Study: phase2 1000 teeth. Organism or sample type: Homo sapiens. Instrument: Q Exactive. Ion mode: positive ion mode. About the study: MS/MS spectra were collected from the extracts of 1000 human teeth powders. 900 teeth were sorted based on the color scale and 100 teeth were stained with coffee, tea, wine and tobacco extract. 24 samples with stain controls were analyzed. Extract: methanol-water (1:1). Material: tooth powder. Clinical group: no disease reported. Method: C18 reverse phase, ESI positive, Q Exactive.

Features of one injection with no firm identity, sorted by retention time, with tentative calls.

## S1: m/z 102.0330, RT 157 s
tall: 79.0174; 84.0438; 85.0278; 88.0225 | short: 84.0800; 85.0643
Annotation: Formula: undetermined. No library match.

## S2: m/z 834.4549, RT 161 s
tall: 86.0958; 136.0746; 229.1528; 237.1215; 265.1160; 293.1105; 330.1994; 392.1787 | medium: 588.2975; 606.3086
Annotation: Low-mass fragments fit 136.0746 C8H10NO+, 86.0958 C5H12N+. Formula: undetermined. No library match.

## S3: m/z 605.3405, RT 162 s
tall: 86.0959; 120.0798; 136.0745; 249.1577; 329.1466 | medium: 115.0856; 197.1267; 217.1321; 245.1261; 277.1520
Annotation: Low-mass fragments fit 136.0745 C8H10NO+, 120.0798 C8H10N+, 115.0856 C5H11N2O+, 86.0959 C5H12N+. Formula: undetermined. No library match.

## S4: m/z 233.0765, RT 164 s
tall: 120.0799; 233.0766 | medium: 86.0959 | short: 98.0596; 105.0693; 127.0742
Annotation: Candidate ion formulas, none certain: C9H17N2OS2+ 0.16. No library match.

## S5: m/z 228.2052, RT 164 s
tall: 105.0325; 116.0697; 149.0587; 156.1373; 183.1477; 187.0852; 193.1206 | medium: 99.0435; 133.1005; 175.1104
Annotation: Neutral losses: C2H7N to 183.1477. Best ion formula, uncertain: C12H26N3O+. This scan alone may not settle the call.

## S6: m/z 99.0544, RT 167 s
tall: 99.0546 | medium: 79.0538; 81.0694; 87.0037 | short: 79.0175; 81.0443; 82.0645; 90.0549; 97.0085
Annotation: Neutral losses: H2O to 81.0443. Likely formula C4H6N2O ([M+H]+, ion C4H7N2O+).

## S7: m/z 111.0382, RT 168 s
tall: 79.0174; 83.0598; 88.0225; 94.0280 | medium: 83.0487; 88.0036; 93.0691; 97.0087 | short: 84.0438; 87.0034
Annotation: Formula: undetermined. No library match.

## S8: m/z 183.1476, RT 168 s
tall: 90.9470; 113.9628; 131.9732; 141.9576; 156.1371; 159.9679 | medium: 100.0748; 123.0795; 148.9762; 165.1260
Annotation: Neutral losses: HCN to 156.1371. Best ion formula, uncertain: C10H19N2O+. This scan alone may not settle the call. Much of the strong signal is not assigned to this ion.

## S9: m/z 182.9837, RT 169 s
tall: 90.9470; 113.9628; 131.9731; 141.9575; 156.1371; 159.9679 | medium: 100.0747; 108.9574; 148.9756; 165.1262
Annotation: Reads as inorganic or metal-containing ion. Estimated probability 0.80.

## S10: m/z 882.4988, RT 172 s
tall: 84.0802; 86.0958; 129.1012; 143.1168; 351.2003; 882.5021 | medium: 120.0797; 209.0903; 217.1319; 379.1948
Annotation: Low-mass fragments fit 143.1168 C7H15N2O+, 129.1012 C6H13N2O+, 120.0797 C8H10N+, 86.0958 C5H12N+, 84.0802 C5H10N+. Formula: undetermined. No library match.

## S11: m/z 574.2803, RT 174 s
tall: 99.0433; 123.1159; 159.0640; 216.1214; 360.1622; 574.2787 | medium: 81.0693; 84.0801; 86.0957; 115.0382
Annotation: Best ion formula, uncertain: C27H44NO12+. Estimated probability 0.78.

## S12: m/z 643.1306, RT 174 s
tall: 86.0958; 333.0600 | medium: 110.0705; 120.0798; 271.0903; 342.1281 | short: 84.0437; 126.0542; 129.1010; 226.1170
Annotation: Tentatively Sulfadimethoxine, COc1cc(NS(=O)(=O)c2ccc(N)cc2)nc(OC)n1 or a related isomer (C12H14N4O4S, [2M+Na]+). This ion alone may not settle the call. Estimated probability 0.59.

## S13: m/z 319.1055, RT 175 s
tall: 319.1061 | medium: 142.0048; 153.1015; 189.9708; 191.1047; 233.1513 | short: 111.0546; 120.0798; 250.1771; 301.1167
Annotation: Low-mass fragments fit 153.1015 C8H13N2O+, 120.0798 C8H10N+, 111.0546 C5H7N2O+. Formula: undetermined. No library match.

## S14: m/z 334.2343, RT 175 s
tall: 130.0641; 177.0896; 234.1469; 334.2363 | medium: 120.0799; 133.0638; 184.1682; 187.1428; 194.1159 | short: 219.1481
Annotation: Assigned ions: 177.0896 C11H13O2+, 130.0641 C9H8N+. Likely formula C20H31NO3 ([M+H]+, ion C20H32NO3+). Estimated probability 0.85.

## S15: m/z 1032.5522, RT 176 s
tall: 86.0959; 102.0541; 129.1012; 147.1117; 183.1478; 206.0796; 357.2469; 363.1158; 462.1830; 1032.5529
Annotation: Low-mass fragments fit 147.1117 C6H15N2O2+, 129.1012 C6H13N2O+, 102.0541 C4H8NO2+, 86.0959 C5H12N+. Formula: undetermined. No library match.
